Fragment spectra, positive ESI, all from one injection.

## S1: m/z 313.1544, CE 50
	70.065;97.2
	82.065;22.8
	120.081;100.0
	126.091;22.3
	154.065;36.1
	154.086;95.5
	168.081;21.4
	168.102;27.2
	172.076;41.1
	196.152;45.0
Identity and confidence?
Tentatively Phe-Phe, NC(Cc1ccccc1)C(=O)NC(Cc1ccccc1)C(=O)O or a related isomer (C18H20N2O3, [M+H]+). (p = 0.52) The spectrum may be mixed. Retention 1.5 min.
Chance of each structure for C18H20N2O3 [M+H]+: Phe-Phe, NC(Cc1ccccc1)C(=O)NC(Cc1ccccc1)C(=O)O 42%; something else 58%
Peak assignments: 172.076 C11H10NO+; 168.102 C9H14NO2+; 168.081 C12H10N+; 154.086 C8H12NO2+; 154.065 C11H8N+; 126.091 C7H12NO+; 120.081 C8H10N+; 82.065 C5H8N+; 70.065 C4H8N+

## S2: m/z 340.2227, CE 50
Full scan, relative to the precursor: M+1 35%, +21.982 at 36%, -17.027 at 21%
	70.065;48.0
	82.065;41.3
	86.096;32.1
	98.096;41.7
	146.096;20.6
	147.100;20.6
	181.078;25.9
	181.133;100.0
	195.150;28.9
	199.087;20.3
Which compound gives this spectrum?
Ion C17H30N3O4+, likely [M+H]+ of C17H29N3O4; structure open. (p = 0.78). Retention 1.6 min.
Peak assignments: 195.150 C11H19N2O+; 181.133 C10H17N2O+; 146.096 C10H12N+; 98.096 C6H12N+; 86.096 C5H12N+; 82.065 C5H8N+; 70.065 C4H8N+

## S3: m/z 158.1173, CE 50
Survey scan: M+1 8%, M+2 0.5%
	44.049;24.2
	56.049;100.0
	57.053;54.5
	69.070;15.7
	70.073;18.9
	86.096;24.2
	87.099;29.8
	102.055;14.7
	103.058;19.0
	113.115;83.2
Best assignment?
Ion C8H16NO2+, likely [M+H]+ of C8H15NO2; structure open. Some main peaks are unassigned, so the spectrum may be mixed. Retention 1.6 min.

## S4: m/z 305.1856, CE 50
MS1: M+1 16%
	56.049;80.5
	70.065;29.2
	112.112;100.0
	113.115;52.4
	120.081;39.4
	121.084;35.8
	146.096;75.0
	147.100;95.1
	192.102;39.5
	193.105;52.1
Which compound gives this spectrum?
Tentative composition C17H25N2O3+. (p = 0.84). Retention 1.6 min.
Chance of each structure for C17H24N2O3 [M+H]+: Ethylaminobenzylmethylcarbonyl group, CCCCC(C(=O)O)N1CCNC(Cc2ccccc2)C1=O 13%; something else 87%
Peak assignments: 192.102 C11H14NO2+; 146.096 C10H12N+; 120.081 C8H10N+; 112.112 C7H14N+; 70.065 C4H8N+; 56.049 C3H6N+

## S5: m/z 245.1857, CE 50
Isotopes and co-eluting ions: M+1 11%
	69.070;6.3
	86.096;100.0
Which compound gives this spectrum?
Tentatively H-Leu-Ile-OH, CCC(C)C(NC(=O)C(N)CC(C)C)C(=O)O or a related isomer (C12H24N2O3, [M+H]+). Class: Carboxylic acids and derivatives. (p = 0.57). Retention 1.6 min.
Peak assignments: 86.096 C5H12N+; 69.070 C5H9+

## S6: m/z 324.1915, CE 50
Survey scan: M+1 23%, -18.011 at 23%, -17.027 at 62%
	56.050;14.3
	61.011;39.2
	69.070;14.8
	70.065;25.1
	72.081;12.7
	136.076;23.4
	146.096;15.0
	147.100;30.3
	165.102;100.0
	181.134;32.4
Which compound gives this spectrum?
Tentative composition C16H26N3O4+. A better scan would help confirm this. (p = 0.72). Retention 1.6 min.
Peak assignments: 181.134 C10H17N2O+; 165.102 C9H13N2O+; 146.096 C10H12N+; 136.076 C8H10NO+; 72.081 C4H10N+; 70.065 C4H8N+; 69.070 C5H9+; 56.050 C3H6N+

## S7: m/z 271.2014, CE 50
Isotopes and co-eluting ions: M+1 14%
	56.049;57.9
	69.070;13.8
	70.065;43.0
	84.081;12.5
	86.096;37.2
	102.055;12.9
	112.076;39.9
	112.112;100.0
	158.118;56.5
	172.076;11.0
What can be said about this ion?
Ion C14H27N2O3+, likely [M+H]+ of C14H26N2O3; structure open. (p = 0.83). Retention 1.6 min.
Peak assignments: 158.118 C8H16NO2+; 112.112 C7H14N+; 112.076 C6H10NO+; 102.055 C4H8NO2+; 86.096 C5H12N+; 84.081 C5H10N+; 70.065 C4H8N+; 69.070 C5H9+; 56.049 C3H6N+

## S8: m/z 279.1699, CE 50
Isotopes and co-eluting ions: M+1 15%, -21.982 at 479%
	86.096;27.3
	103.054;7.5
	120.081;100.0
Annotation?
Tentatively H-Phe-Leu-OH, CC(C)CC(NC(=O)C(N)Cc1ccccc1)C(=O)O or a related isomer (C15H22N2O3, [M+H]+). (p = 0.55). Retention 1.6 min.
Peak assignments: 120.081 C8H10N+; 103.054 C8H7+; 86.096 C5H12N+

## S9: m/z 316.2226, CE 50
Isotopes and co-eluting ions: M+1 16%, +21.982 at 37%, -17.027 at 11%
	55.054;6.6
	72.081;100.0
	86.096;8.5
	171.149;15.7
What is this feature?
Likely CC(C)C(N)C(=O)NC(C(=O)NC(C(=O)O)C(C)C)C(C)C or a close isomer (C15H29N3O4, [M+H]+). (p = 0.77). Retention 1.6 min.
Chance of each structure for C15H29N3O4 [M+H]+: CC(C)C(N)C(=O)NC(C(=O)NC(C(=O)O)C(C)C)C(C)C 77%; something else 23%
Peak assignments: 171.149 C9H19N2O+; 86.096 C5H12N+; 72.081 C4H10N+; 55.054 C4H7+

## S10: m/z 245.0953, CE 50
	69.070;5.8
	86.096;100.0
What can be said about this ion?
Ion C10H17N2O3S+, likely [M+H]+ of C10H16N2O3S; structure open. (p = 0.76) The spectrum may be mixed. Retention 1.6 min.
Chance of each structure for C10H16N2O3S [M+H]+: Cyclo(L-Pro-OMet), C[S+]([O-])CCC1NC(=O)C2CCCN2C1=O 15%; something else 85%
Peak assignments: 86.096 C5H12N+; 69.070 C5H9+

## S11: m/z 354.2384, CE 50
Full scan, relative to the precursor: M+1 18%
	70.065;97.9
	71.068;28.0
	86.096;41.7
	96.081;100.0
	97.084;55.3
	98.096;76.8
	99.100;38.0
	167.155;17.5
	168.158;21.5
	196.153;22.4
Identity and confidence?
Ion C18H32N3O4+, likely [M+H]+ of C18H31N3O4; structure open. (p = 0.86). Retention 1.6 min.
Peak assignments: 167.155 C10H19N2+; 98.096 C6H12N+; 96.081 C6H10N+; 86.096 C5H12N+; 70.065 C4H8N+

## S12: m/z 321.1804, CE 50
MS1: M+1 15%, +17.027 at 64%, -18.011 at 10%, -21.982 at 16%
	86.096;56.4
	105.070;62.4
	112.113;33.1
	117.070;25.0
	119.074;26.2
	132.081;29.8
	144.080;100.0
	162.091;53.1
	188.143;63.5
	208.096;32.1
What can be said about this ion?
Ion C17H25N2O4+, likely [M+H]+ of C17H24N2O4; structure open. (p = 0.75). Retention 1.6 min.
Peak assignments: 208.096 C11H14NO3+; 188.143 C13H18N+; 162.091 C10H12NO+; 144.080 C10H10N+; 132.081 C9H10N+; 119.074 C8H9N+•; 117.070 C9H9+; 112.113 C7H14N+; 105.070 C8H9+; 86.096 C5H12N+

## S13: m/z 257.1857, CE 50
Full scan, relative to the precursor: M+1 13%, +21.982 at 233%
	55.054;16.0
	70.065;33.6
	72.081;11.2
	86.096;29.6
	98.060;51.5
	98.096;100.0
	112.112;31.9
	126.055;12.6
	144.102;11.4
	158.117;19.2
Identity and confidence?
Ion C13H25N2O3+, likely [M+H]+ of C13H24N2O3; structure open. (p = 0.73). Retention 1.6 min.
Peak assignments: 158.117 C8H16NO2+ (C5H9NO lost); 144.102 C7H14NO2+; 126.055 C6H8NO2+; 112.112 C7H14N+; 98.096 C6H12N+; 98.060 C5H8NO+; 86.096 C5H12N+; 72.081 C4H10N+; 70.065 C4H8N+; 55.054 C4H7+

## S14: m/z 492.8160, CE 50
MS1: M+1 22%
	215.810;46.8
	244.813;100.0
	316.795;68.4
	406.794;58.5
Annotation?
Likely inorganic or metal-containing ion. (p = 0.65). Retention 1.6 min.

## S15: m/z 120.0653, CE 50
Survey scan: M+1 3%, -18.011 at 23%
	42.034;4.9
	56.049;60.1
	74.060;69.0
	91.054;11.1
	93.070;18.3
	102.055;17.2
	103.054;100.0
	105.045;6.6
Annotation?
The ion is C4H10NO3+. (p = 1.00). Retention 1.6 min.
Peak assignments: 102.055 C4H8NO2+ (H2O lost); 74.060 C3H8NO+ (CH2O2 lost); 56.049 C3H6N+ (CH2O2 + H2O lost); 42.034 C2H4N+ (C2H6O3 lost)

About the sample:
Organism: Escherichia coli
Mass spectrometer: Thermo Orbitrap Exploris 240
Run details: strain: clinical isolate; material: culture supernatant; time: 2 h; dose: 4x MIC
Project: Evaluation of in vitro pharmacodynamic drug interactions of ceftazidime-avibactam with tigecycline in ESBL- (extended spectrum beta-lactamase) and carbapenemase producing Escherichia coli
